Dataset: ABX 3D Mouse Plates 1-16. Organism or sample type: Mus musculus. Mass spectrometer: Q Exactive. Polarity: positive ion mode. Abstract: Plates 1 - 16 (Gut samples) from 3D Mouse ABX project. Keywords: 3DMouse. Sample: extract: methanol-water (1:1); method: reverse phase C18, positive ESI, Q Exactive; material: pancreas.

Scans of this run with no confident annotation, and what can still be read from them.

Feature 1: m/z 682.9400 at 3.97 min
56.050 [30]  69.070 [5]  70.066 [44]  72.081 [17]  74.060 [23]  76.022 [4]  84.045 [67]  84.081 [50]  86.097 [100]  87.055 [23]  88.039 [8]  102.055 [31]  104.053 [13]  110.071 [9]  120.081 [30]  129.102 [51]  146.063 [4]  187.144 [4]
Small ions: 129.102 C6H13N2O+, 120.081 C8H10N+, 110.071 C5H8N3+, 102.055 C4H8NO2+, 88.039 C3H6NO2+, 87.055 C3H7N2O+, 86.097 C5H12N+, 84.081 C5H10N+, 84.045 C4H6NO+, 74.060 C3H8NO+, 72.081 C4H10N+, 70.066 C4H8N+, 56.050 C3H6N+. Possible markers: 120.081 (phenylalanine immonium), 86.097 (leucine or isoleucine immonium), 84.081 (lysine or pipecolate immonium).

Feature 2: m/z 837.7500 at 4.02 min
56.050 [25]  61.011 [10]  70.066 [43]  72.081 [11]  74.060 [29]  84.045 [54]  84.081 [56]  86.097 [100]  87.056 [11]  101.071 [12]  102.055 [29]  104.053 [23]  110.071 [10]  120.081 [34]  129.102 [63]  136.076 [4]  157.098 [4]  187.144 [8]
Small ions: 129.102 C6H13N2O+, 120.081 C8H10N+, 110.071 C5H8N3+, 102.055 C4H8NO2+, 101.071 C4H9N2O+, 87.056 C3H7N2O+, 86.097 C5H12N+, 84.081 C5H10N+, 84.045 C4H6NO+, 74.060 C3H8NO+, 72.081 C4H10N+, 70.066 C4H8N+, 56.050 C3H6N+. Possible markers: 120.081 (phenylalanine immonium), 86.097 (leucine or isoleucine immonium), 84.081 (lysine or pipecolate immonium).

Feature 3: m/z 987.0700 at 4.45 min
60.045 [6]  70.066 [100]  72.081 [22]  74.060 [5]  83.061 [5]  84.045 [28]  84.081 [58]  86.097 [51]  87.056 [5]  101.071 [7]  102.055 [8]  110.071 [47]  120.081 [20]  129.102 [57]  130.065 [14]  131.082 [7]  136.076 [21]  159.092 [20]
Small ions: 159.092 C10H11N2+, 136.076 C8H10NO+, 131.082 C5H11N2O2+, 130.065 C9H8N+, 129.102 C6H13N2O+, 120.081 C8H10N+, 110.071 C5H8N3+, 102.055 C4H8NO2+, 101.071 C4H9N2O+, 87.056 C3H7N2O+, 86.097 C5H12N+, 84.081 C5H10N+, 84.045 C4H6NO+, 83.061 C4H7N2+, 74.060 C3H8NO+, 72.081 C4H10N+, 70.066 C4H8N+, 60.045 C2H6NO+. Possible markers: 159.092 (tryptophan immonium), 136.076 (tyrosine immonium), 120.081 (phenylalanine immonium).

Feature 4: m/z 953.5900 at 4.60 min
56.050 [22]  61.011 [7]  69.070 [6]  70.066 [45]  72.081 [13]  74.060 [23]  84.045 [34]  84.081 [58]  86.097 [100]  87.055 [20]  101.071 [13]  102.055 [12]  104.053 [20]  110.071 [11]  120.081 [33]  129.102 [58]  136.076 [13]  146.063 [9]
Small ions: 136.076 C8H10NO+, 129.102 C6H13N2O+, 120.081 C8H10N+, 110.071 C5H8N3+, 102.055 C4H8NO2+, 101.071 C4H9N2O+, 87.055 C3H7N2O+, 86.097 C5H12N+, 84.081 C5H10N+, 84.045 C4H6NO+, 74.060 C3H8NO+, 72.081 C4H10N+, 70.066 C4H8N+, 69.070 C5H9+, 56.050 C3H6N+. Possible markers: 120.081 (phenylalanine immonium), 86.097 (leucine or isoleucine immonium), 84.081 (lysine or pipecolate immonium).

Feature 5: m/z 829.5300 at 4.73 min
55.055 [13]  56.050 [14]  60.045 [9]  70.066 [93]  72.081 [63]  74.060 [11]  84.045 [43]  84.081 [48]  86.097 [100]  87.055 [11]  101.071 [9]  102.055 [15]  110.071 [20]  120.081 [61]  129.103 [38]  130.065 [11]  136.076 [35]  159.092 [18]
Small ions: 159.092 C10H11N2+, 136.076 C8H10NO+, 130.065 C9H8N+, 129.103 C6H13N2O+, 120.081 C8H10N+, 110.071 C5H8N3+, 102.055 C4H8NO2+, 101.071 C4H9N2O+, 87.055 C3H7N2O+, 86.097 C5H12N+, 84.081 C5H10N+, 84.045 C4H6NO+, 74.060 C3H8NO+, 72.081 C4H10N+, 70.066 C4H8N+, 60.045 C2H6NO+, 56.050 C3H6N+, 55.055 C4H7+. Possible markers: 159.092 (tryptophan immonium), 136.076 (tyrosine immonium), 120.081 (phenylalanine immonium).

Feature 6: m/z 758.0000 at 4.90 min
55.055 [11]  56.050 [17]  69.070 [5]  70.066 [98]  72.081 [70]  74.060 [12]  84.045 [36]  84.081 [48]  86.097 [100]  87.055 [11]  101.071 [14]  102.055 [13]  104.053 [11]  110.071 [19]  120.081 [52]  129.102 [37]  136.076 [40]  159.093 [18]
Small ions: 136.076 C8H10NO+, 129.102 C6H13N2O+, 120.081 C8H10N+, 110.071 C5H8N3+, 102.055 C4H8NO2+, 101.071 C4H9N2O+, 87.055 C3H7N2O+, 86.097 C5H12N+, 84.081 C5H10N+, 84.045 C4H6NO+, 74.060 C3H8NO+, 72.081 C4H10N+, 70.066 C4H8N+, 69.070 C5H9+, 56.050 C3H6N+, 55.055 C4H7+. Possible markers: 136.076 (tyrosine immonium), 120.081 (phenylalanine immonium), 110.071 (histidine immonium).

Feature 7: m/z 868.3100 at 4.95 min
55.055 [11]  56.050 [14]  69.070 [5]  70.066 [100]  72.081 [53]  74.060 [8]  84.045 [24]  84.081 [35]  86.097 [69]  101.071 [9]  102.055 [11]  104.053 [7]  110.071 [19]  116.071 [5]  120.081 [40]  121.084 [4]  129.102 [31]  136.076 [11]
Small ions: 136.076 C8H10NO+, 129.102 C6H13N2O+, 120.081 C8H10N+, 116.071 C5H10NO2+, 110.071 C5H8N3+, 102.055 C4H8NO2+, 101.071 C4H9N2O+, 86.097 C5H12N+, 84.081 C5H10N+, 84.045 C4H6NO+, 74.060 C3H8NO+, 72.081 C4H10N+, 70.066 C4H8N+, 69.070 C5H9+, 56.050 C3H6N+, 55.055 C4H7+. Possible markers: 120.081 (phenylalanine immonium), 110.071 (histidine immonium), 86.097 (leucine or isoleucine immonium).

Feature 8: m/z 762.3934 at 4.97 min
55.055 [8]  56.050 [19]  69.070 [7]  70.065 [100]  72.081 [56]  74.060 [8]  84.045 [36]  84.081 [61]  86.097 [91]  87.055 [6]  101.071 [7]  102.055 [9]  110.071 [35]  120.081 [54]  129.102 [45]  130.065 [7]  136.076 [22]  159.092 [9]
Small ions: 159.092 C10H11N2+, 136.076 C8H10NO+, 130.065 C9H8N+, 129.102 C6H13N2O+, 120.081 C8H10N+, 110.071 C5H8N3+, 102.055 C4H8NO2+, 101.071 C4H9N2O+, 87.055 C3H7N2O+, 86.097 C5H12N+, 84.081 C5H10N+, 84.045 C4H6NO+, 74.060 C3H8NO+, 72.081 C4H10N+, 70.065 C4H8N+, 69.070 C5H9+, 56.050 C3H6N+, 55.055 C4H7+. Possible markers: 136.076 (tyrosine immonium), 120.081 (phenylalanine immonium), 110.071 (histidine immonium).

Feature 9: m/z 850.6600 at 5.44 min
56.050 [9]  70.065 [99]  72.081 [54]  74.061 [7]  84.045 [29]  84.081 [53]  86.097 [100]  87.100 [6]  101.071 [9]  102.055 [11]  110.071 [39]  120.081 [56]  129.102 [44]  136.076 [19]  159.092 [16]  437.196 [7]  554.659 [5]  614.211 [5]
Small ions: 136.076 C8H10NO+, 129.102 C6H13N2O+, 120.081 C8H10N+, 110.071 C5H8N3+, 102.055 C4H8NO2+, 101.071 C4H9N2O+, 86.097 C5H12N+, 84.081 C5H10N+, 84.045 C4H6NO+, 74.061 C3H8NO+, 72.081 C4H10N+, 70.065 C4H8N+, 56.050 C3H6N+. Possible markers: 136.076 (tyrosine immonium), 120.081 (phenylalanine immonium), 110.071 (histidine immonium).

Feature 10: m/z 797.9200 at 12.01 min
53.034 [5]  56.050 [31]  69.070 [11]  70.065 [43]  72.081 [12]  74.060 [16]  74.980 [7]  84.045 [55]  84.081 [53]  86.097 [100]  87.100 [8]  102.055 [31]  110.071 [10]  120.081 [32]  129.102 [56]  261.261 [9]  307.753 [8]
Small ions: 129.102 C6H13N2O+, 120.081 C8H10N+, 110.071 C5H8N3+, 102.055 C4H8NO2+, 86.097 C5H12N+, 84.081 C5H10N+, 84.045 C4H6NO+, 74.060 C3H8NO+, 72.081 C4H10N+, 70.065 C4H8N+, 69.070 C5H9+, 56.050 C3H6N+. Possible markers: 120.081 (phenylalanine immonium), 86.097 (leucine or isoleucine immonium), 84.081 (lysine or pipecolate immonium).
